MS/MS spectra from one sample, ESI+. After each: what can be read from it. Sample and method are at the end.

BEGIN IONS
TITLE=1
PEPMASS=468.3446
466.329 10
448.317 5
392.290 7 C20H43NO4P+ (C3H8O2 lost)
313.329 6
312.326 23 C20H42NO+
295.318 23
294.315 100 C20H40N+
155.010 9 C3H8O5P+
98.984 8 H4O4P+
END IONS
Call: Likely the lipid LPE O-18:0 (C23H50NO6P, [M+H]+). Estimated probability 0.89. tR 431 s.

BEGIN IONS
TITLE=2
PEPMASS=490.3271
488.309 11
448.288 12
447.284 40 C21H45NaO6P+ (C2H5N lost)
446.273 31
445.269 100 C21H43NaO6P+ (C2H7N lost)
429.274 4 C21H43NaO5P+ (C2H7NO lost)
427.258 10
367.318 6 C21H44NaO3+
365.301 4 C21H42NaO3+
195.002 4
176.992 44 C3H7NaO5P+
145.996 5
120.966 5
END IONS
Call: A weak lead: LPE O-18:0, C23H50NO6P, [M+Na]+. Estimated probability 0.65. tR 431 s.

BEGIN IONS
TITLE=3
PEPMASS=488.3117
488.318 6
448.289 6
447.282 16 C21H45NaO6P+ (C2H3N lost)
446.275 18
445.268 100 C21H43NaO6P+ (C2H5N lost)
427.255 8
365.297 5
335.187 5
195.002 7 C3H9NaO6P+
176.992 40 C3H7NaO5P+
145.996 5
120.963 4
END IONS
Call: Likely the lipid LPE O-18:1 (C23H48NO6P, [M+Na]+). Estimated probability 0.70. tR 433 s.

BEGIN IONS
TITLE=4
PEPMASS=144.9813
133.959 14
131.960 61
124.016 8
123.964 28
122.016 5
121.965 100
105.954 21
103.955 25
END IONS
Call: Reads as inorganic or metal-containing ion. Estimated probability 0.80. tR 440 s.

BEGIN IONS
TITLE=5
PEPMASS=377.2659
377.266 100 C21H38NaO4+ (precursor)
338.208 8
337.206 14
319.195 9
287.236 5 C20H31O+ (CH7NaO3 lost)
269.227 5
185.132 5 C14H17+
171.117 4 C13H15+
157.100 3 C12H13+
149.012 5
147.117 4 C11H15+
143.085 5 C11H11+
133.102 5
131.085 4 C10H11+
131.001 14
105.070 5 C8H9+
93.070 5 C7H9+
91.054 4 C7H7+
END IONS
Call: Best ion formula, uncertain: C21H38NaO4+. This ion alone may not settle the call. Estimated probability 0.78. tR 451 s.

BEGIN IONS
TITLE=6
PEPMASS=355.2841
337.273 30 C21H37O3+ (H2O lost)
263.236 65 C18H31O+ (C3H8O3 lost)
245.226 50 C18H29+
175.147 27 C13H19+
163.148 28 C12H19+
161.132 42 C12H17+
149.132 27 C11H17+
147.116 39 C11H15+
135.116 28 C10H15+
133.101 48 C10H13+
123.116 37 C9H15+
121.101 35 C9H13+
119.085 27 C9H11+
109.101 67 C8H13+
107.085 31 C8H11+
95.085 100 C7H11+
93.069 29 C7H9+
81.070 65 C6H9+
END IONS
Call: Likely formula C21H38O4 ([M+H]+, ion C21H39O4+). Estimated probability 0.95. tR 452 s.

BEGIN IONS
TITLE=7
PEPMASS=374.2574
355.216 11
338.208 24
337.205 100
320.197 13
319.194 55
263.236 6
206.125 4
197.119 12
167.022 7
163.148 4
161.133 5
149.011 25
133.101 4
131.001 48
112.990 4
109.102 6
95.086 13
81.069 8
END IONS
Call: By mass alone: 109.102 C8H13+, 95.086 C7H11+, 81.069 C6H9+. Formula: undetermined. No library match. tR 457 s.

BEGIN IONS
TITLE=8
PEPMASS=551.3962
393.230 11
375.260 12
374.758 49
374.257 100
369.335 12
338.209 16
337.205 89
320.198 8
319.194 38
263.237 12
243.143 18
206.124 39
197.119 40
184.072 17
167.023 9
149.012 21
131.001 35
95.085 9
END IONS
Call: By mass alone: 95.085 C7H11+. Formula: undetermined. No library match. tR 458 s.

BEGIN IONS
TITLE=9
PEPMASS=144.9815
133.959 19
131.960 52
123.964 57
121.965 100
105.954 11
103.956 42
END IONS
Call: Reads as inorganic or metal-containing ion. Estimated probability 0.80. tR 476 s.

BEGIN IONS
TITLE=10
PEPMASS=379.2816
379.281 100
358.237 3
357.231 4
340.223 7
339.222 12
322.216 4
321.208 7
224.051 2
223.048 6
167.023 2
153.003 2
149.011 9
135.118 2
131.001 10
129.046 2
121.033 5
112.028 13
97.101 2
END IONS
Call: Ion formula C21H40NaO4+; adduct and structure open. This ion alone may not settle the call. tR 479 s.

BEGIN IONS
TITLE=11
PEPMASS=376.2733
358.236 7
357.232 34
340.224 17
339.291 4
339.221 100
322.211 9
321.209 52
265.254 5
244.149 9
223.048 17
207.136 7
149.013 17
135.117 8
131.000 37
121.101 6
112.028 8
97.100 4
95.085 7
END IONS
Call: By mass alone: 135.117 C10H15+, 121.101 C9H13+, 95.085 C7H11+. Formula: undetermined. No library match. tR 486 s.

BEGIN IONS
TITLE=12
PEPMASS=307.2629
305.156 24
191.143 7 C13H19O+
187.145 11
159.114 7
151.146 7
149.096 14 C10H13O+
145.100 14
133.102 13 C10H13+
131.083 7
123.118 11
121.101 19 C9H13+
109.101 49 C8H13+
107.086 14 C8H11+
96.088 9
95.085 100 C7H11+
93.070 13 C7H9+
81.069 73 C6H9+
79.055 17
END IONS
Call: Likely formula C20H34O2 ([M+H]+, ion C20H35O2+). Estimated probability 0.80. tR 497 s.

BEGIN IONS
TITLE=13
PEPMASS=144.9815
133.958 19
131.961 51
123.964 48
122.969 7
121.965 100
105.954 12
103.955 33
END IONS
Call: Reads as inorganic or metal-containing ion. Estimated probability 0.80. tR 508 s.

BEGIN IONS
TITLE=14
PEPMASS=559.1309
559.131 100 C25H27N4O7S2+ (precursor)
557.334 3
557.290 3
378.786 4
378.289 5
358.069 4
341.238 5
285.009 4
253.139 3
245.159 7
237.111 3 C13H17O4+
223.053 4
211.094 5 C9H13N3O3+•
197.078 6 C6H17N2OS2+
195.098 3
137.056 3
123.043 6 C5H5N3O+•
112.028 6
END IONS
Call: Best ion formula, uncertain: C25H27N4O7S2+. A better scan would help confirm this. Estimated probability 0.70. tR 509 s.
Candidates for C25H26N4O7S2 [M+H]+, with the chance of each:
- COc1cccc(C=NNC(=O)C2CN(S(=O)(=O)c3ccccc3)CCN2S(=O)(=O)c2ccccc2)c1O, p=0.25
- none of these, p=0.75

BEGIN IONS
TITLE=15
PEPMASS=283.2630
191.179 23
163.147 45
153.127 22 C10H17O+
149.131 55 C11H17+
139.112 29 C9H15O+
135.116 100 C10H15+
125.096 26 C8H13O+
121.101 55 C9H13+
111.080 26 C7H11O+
109.100 33 C8H13+
107.084 62 C8H11+
97.101 57 C7H13+
97.064 50 C6H9O+
95.085 64 C7H11+
93.069 62 C7H9+
83.086 57 C6H11+
81.070 34 C6H9+
79.054 23 C6H7+
END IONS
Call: Likely formula C18H34O2 ([M+H]+, ion C18H35O2+). Class: Fatty Acyls. Estimated probability 0.86. tR 510 s.

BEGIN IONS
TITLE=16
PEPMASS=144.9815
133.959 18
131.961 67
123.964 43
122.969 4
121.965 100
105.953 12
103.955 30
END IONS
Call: Reads as inorganic or metal-containing ion. Estimated probability 0.80. tR 539 s.

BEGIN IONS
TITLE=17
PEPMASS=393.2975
393.297 100 C22H42NaO4+ (precursor)
391.239 1
391.205 1
282.175 1
281.172 10 C14H26NaO4+
199.151 1
185.009 1
169.047 1 C6H10NaO4+
149.022 1
129.068 1
123.039 1
END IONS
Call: [M+Na]+ of C22H42O4; best candidate, uncertain: Di(2-ethylhexyl) adipate, CCCCC(CC)COC(=O)CCCCC(=O)OCC(CC)CCCC. Class: Fatty Acyls. A better scan would help confirm this. Estimated probability 0.52. tR 553 s.
Candidates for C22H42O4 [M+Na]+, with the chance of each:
- Di(2-ethylhexyl) adipate, CCCCC(CC)COC(=O)CCCCC(=O)OCC(CC)CCCC, p=0.52
- Dioctyl adipate, CCCCCCCCOC(=O)CCCCC(=O)OCCCCCCCC, p=0.03
- none of these, p=0.45

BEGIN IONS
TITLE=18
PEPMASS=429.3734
429.373 100 C29H49O2+ (precursor)
412.369 6 C29H48O+•
411.360 22 C29H47O+ (H2O lost)
393.353 9
175.111 19 C12H15O+
173.130 7
163.148 6 C12H19+
159.116 11 C12H15+
158.964 13
157.101 8 C12H13+
147.116 8 C11H15+
145.100 10 C11H13+
135.116 7 C10H15+
109.101 10 C8H13+
107.085 6 C8H11+
95.086 12 C7H11+
90.977 7
81.070 9 C6H9+
END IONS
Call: Tentatively CCC(CCC(C)C1CCC2C3C(=O)C=C4CC(O)CCC4(C)C3CCC12C)C(C)C or a related isomer (C29H48O2, [M+H]+). Class: Steroids and steroid derivatives. Estimated probability 0.50. tR 565 s.
Candidates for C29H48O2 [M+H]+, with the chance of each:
- CCC(CCC(C)C1CCC2C3C(=O)C=C4CC(O)CCC4(C)C3CCC12C)C(C)C, p=0.38
- 6alpha-hydroxystigmast-4-en-3-one, CCC(CCC(C)C1CCC2C3CC(O)C4=CC(=O)CCC4(C)C3CCC12C)C(C)C, p=0.09
- CCC(CCC(C)C1CCC2C3C(C=O)=C4CC(O)CCC4(C)C3CCC12C)C(C)C, p=0.08
- CC(=O)C1C=C2CC(O)CCC2(C)C2CCC3(C)C(C(C)CCCC(C)C)CCC3C12, p=0.04
- none of these, p=0.41

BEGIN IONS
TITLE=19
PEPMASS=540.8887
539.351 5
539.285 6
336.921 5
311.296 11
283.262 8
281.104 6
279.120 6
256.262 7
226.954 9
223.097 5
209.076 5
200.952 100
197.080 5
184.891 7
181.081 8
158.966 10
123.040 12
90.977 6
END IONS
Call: Reads as inorganic or metal-containing ion. Estimated probability 0.80. tR 566 s.

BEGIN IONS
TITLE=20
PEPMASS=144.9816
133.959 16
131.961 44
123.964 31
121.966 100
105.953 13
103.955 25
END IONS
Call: Reads as inorganic or metal-containing ion. Estimated probability 0.80. tR 570 s.

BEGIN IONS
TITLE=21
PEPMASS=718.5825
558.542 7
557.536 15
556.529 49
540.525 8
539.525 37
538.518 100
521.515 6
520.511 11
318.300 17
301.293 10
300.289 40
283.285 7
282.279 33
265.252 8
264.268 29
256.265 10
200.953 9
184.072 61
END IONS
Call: Mass differences fit C6H10O5 to 556.529, C6H12O6 to 538.518. Formula: undetermined. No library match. tR 571 s.

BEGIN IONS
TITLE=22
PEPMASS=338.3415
338.344 44 C22H44NO+ (precursor)
303.303 47 C22H39+ (H2O + NH3 lost)
149.133 50 C11H17+
139.111 49 C9H15O+
135.116 73 C10H15+
128.105 32
121.101 42 C9H13+
114.090 62 C6H12NO+
111.079 47
109.100 43 C8H13+
107.084 42 C8H11+
100.075 46 C5H10NO+
97.101 100 C7H13+
97.064 47 C6H9O+
95.085 44 C7H11+
93.070 36 C7H9+
83.085 67 C6H11+
81.070 41 C6H9+
END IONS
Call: Likely formula C22H43NO ([M+H]+, ion C22H44NO+). Class: Fatty Acyls. Estimated probability 0.96. tR 585 s.

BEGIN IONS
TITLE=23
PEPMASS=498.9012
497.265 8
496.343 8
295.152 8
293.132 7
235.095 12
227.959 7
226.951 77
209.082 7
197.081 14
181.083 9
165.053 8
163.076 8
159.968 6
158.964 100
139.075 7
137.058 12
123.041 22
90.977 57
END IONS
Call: Likely salt cluster ion: C7H7O14Na8+. Estimated probability 0.64. tR 586 s.

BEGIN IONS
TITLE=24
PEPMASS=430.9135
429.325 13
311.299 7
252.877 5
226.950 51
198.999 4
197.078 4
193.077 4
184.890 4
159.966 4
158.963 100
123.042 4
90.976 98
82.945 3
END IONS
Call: Likely salt cluster ion: C6H6O12Na7+. Estimated probability 0.84. tR 592 s.

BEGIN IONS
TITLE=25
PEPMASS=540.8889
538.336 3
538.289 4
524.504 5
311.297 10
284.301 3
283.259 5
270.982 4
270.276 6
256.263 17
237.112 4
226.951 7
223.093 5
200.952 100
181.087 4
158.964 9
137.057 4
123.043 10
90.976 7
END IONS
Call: Reads as inorganic or metal-containing ion. Estimated probability 0.80. tR 597 s.

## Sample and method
Organism: Mus musculus
Instrument: maXis
Preparation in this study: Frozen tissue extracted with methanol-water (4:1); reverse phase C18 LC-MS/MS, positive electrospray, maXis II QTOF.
Latitude and longitude as deposited: 32.88 N, 117.23 W
Sex: male
Medium: protein restricted
Material: small intestine
Treatment: gavage of labeled Phe-CA
Method: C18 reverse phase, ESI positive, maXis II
Extract: methanol-water (4:1)
Study: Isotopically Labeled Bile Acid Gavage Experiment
Keywords: bile acids, stable isotope labeling
Accession: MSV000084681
